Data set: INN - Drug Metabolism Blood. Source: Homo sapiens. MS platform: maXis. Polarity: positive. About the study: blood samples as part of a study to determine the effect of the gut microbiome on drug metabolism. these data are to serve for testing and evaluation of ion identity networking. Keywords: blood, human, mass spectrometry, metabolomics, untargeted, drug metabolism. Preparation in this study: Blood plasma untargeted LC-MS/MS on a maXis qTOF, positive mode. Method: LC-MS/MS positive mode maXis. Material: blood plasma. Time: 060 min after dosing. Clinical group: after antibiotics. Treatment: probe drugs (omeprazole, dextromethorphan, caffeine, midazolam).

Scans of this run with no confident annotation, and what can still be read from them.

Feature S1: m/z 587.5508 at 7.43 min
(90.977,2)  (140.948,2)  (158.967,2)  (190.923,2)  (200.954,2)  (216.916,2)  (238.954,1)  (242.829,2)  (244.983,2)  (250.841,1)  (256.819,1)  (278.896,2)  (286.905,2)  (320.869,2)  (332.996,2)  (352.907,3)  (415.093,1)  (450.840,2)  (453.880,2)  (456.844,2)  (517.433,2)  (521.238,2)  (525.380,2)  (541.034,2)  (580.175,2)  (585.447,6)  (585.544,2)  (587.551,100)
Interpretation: Ion formula probably C36H72N2NaO2+. Another ion of the same compound would help confirm this.

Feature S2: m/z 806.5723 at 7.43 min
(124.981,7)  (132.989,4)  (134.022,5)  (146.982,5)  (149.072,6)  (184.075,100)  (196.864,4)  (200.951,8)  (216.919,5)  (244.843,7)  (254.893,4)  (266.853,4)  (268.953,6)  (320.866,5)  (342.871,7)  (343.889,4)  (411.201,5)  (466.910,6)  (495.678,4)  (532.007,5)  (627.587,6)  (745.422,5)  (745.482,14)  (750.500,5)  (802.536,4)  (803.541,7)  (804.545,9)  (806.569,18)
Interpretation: Assigned ions: 750.500 C42H73NO8P+, 134.022 C7H4NO2+. Likely formula C46H80NO8P ([M+H]+, ion C46H81NO8P+). (p = 0.75)

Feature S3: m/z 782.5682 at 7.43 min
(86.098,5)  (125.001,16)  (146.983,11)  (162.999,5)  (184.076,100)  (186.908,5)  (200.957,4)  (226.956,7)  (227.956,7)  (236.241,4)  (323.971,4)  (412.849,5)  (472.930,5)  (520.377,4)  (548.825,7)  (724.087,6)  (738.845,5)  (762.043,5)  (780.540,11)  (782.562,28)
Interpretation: Assigned ions: 520.377 C27H55NO6P+, 184.076 C12H10NO+, 162.999 CH8O7P+, 146.983 C4H4O4P+, 125.001 C2H6O4P+, 86.098 C5H12N+. A weak lead: PC 36:4, C44H80NO8P, [M+H]+. (p = 0.56)

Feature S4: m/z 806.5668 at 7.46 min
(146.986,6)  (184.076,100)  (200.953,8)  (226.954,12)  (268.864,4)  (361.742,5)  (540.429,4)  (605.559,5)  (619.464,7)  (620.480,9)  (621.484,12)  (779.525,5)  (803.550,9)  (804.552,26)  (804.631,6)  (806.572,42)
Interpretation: Fragments: 620.480 C37H67NO4P+, 184.076 C12H10NO+, 146.986 C4H4O4P+. Likely formula C46H80NO8P ([M+H]+, ion C46H81NO8P+). Class: Glycerophospholipids. (p = 0.75)

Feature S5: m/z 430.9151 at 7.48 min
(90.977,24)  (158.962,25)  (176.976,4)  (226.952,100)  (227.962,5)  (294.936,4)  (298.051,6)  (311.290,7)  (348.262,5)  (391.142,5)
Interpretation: Likely inorganic or metal-containing ion. (p = 0.80)

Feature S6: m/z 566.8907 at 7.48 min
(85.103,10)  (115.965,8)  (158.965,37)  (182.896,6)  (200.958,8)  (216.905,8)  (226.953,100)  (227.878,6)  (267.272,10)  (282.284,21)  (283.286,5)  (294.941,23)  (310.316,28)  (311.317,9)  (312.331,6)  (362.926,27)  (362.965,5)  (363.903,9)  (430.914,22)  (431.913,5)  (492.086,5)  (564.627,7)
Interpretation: Likely inorganic or metal-containing ion. (p = 0.80)

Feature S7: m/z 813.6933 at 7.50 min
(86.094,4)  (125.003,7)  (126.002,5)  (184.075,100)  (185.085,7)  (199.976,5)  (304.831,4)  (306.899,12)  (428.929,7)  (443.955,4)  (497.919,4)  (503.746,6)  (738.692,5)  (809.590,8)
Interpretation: A weak lead: SM 42:2;O2, C47H93N2O6P, [M+H]+. This scan alone may not settle the call. (p = 0.62)

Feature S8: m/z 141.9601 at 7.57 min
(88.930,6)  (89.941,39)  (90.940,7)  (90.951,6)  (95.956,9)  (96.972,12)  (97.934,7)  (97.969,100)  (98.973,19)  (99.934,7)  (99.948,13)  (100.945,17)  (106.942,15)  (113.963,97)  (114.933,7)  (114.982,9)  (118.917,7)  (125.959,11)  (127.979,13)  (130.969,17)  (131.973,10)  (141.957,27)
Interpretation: Likely inorganic or metal-containing ion. (p = 0.80)

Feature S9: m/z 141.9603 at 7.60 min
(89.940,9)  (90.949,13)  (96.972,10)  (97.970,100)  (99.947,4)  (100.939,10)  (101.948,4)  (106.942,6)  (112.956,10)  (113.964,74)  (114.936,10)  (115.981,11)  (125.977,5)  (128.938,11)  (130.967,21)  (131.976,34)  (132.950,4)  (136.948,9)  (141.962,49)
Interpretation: Likely inorganic or metal-containing ion. (p = 0.80)
